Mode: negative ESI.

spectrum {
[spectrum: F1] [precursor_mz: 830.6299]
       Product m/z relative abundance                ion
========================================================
          176.1467                 96
          281.2479               1000        C18H33O2-
          377.2397                120
          418.8086                108
          554.9689                140
          657.5777                167
          770.5623                187
          794.6537                144
          830.6221                247        precursor
}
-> A weak lead: PE O-40:2, C45H88NO7P, [M+HCOO]-. This scan alone may not settle the call. Estimated probability 0.67. It comes off at 11.4 min. Collision energy 25.

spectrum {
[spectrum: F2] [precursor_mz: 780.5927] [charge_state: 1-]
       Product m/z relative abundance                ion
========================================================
          155.0849                 42        C5H16O3P-
          331.2638               1000        C22H35O2-
          466.3342                112
          780.5950                199        precursor
}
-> Likely formula C45H84NO7P ([M-H]-, ion C45H83NO7P-). This scan alone may not settle the call. Estimated probability 0.75. It comes off at 11.4 min. Collision energy 25.

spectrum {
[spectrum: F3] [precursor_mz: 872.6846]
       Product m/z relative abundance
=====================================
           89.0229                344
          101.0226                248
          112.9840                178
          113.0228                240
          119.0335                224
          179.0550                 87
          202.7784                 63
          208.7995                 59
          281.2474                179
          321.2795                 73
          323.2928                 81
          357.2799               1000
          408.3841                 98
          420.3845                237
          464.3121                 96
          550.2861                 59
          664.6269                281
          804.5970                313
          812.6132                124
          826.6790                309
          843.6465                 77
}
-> Tentative composition C49H94NO11-. The spectrum may be mixed. It comes off at 11.4 min. Collision energy 25.

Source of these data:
Organism or sample type: Homo sapiens
Instrument: Thermo Q Exactive Orbitrap
Extract: methanol-chloroform lipid extraction
Material: renal cancer cells
Method: negative ion mode
Medium: DMEM with 10% fetal bovine serum
Genotype: STBD1 knockdown (shSTBD1)
Strain: RCC4
Study: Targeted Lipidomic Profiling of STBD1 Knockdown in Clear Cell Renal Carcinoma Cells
